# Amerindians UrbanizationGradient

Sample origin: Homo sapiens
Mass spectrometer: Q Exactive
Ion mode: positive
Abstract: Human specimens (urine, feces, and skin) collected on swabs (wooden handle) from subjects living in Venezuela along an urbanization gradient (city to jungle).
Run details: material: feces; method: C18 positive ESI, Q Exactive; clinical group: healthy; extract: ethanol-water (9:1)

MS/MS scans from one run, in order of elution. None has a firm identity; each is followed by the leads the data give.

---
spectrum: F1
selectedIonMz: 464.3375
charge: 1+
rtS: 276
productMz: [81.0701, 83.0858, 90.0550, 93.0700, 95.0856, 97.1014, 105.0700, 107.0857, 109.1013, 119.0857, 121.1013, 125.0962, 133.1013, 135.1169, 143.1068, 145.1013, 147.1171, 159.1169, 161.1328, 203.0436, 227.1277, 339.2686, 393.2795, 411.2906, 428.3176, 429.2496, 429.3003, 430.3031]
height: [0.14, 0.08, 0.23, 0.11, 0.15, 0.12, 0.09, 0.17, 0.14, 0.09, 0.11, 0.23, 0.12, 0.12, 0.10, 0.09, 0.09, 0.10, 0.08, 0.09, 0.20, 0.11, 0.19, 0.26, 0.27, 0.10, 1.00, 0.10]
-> Neutral losses: H2O + NH3 to 429.3003, 2 H2O to 428.3176. Tentatively Ala-DCA, CC(NC(=O)CCC(C)C1CCC2C3CCC4CC(O)CCC4(C)C3CC(O)C12C)C(=O)O or a related isomer (C27H45NO5, [M+H]+).

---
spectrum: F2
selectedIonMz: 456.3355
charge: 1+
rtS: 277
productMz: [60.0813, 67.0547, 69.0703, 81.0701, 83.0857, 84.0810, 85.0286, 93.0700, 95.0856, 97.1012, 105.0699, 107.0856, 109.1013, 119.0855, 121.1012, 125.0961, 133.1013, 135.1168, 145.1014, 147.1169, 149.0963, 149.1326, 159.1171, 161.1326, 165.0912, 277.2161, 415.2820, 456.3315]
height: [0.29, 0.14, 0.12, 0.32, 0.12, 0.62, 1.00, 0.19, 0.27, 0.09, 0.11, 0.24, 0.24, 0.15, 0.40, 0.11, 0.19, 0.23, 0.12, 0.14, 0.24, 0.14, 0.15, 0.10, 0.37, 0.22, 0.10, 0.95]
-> Small ions: 95.0856 C7H11+, 85.0286 C4H5O2+, 84.0810 C5H10N+, 81.0701 C6H9+, 60.0813 C3H10N+. No confident formula. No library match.

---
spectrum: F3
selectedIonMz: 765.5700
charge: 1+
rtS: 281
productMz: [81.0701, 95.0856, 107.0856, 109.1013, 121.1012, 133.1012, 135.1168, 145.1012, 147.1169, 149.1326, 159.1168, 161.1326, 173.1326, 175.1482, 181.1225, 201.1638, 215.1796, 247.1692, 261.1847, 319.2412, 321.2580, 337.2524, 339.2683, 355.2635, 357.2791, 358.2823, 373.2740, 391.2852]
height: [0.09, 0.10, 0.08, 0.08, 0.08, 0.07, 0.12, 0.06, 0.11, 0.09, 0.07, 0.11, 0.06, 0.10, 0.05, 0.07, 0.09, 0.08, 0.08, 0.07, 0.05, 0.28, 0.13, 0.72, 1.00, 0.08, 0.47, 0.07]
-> Small ions: 161.1326 C12H17+, 149.1326 C11H17+, 147.1169 C11H15+, 95.0856 C7H11+, 81.0701 C6H9+. No confident formula. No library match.

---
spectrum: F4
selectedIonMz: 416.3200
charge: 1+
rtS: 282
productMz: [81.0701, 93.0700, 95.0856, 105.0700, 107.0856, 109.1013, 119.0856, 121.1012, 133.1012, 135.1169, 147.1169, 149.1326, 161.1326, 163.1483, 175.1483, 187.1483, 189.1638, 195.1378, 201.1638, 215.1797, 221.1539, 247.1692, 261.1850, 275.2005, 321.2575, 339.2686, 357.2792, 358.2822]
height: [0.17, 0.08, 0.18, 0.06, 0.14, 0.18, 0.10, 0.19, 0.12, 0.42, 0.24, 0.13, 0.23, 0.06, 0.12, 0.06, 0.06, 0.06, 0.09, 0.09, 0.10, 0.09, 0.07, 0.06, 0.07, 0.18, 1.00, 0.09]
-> Small ions: 161.1326 C12H17+, 147.1169 C11H15+, 109.1013 C8H13+, 95.0856 C7H11+, 81.0701 C6H9+. No confident formula. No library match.

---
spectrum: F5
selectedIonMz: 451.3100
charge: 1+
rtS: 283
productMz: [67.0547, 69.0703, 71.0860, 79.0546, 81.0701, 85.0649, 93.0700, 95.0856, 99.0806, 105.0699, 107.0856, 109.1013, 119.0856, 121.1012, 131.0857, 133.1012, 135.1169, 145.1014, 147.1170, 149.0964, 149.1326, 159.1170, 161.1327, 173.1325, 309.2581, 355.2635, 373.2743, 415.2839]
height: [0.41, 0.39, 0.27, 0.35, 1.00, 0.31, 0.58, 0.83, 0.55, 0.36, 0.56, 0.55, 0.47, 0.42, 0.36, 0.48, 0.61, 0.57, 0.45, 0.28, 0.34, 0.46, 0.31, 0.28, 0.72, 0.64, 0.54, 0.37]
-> Small ions: 145.1014 C11H13+, 107.0856 C8H11+, 95.0856 C7H11+, 93.0700 C7H9+, 81.0701 C6H9+. Candidate ion formulas, none certain: C24H43N4O2S+ 0.09. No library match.

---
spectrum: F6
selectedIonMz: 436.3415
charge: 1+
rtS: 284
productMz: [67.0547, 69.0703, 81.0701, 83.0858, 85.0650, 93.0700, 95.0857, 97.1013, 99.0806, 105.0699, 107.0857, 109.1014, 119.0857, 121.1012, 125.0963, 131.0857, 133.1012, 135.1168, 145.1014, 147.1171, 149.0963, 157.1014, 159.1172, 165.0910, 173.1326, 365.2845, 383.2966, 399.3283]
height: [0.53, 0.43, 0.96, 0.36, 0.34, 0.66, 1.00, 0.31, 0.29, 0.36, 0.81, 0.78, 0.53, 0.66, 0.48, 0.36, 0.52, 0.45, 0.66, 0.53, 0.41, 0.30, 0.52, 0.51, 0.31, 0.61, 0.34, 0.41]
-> The ion is C26H46NO4+. This scan alone may not settle the call.

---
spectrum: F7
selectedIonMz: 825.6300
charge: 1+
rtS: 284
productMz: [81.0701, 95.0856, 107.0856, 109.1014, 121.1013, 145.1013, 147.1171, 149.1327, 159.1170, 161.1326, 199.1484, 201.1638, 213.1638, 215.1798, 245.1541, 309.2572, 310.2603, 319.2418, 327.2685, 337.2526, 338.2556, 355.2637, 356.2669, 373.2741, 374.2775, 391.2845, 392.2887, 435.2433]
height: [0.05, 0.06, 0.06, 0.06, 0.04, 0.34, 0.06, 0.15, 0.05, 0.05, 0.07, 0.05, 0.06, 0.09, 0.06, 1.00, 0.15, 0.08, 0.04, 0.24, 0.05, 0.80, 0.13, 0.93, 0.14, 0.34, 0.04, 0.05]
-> Small ions: 149.1327 C11H17+, 147.1171 C11H15+, 145.1013 C11H13+, 109.1014 C8H13+, 95.0856 C7H11+. No confident formula. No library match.

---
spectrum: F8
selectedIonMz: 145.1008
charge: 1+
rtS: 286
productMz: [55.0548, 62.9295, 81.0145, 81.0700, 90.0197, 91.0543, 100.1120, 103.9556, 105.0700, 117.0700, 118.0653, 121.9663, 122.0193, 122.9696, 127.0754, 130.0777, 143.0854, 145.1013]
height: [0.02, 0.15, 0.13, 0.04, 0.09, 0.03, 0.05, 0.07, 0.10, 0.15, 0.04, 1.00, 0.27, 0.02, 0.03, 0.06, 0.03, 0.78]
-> Neutral losses: C2H4 to 117.0700. The ion is C11H13+. This scan alone may not settle the call. Much of the strong signal is not assigned to this ion.
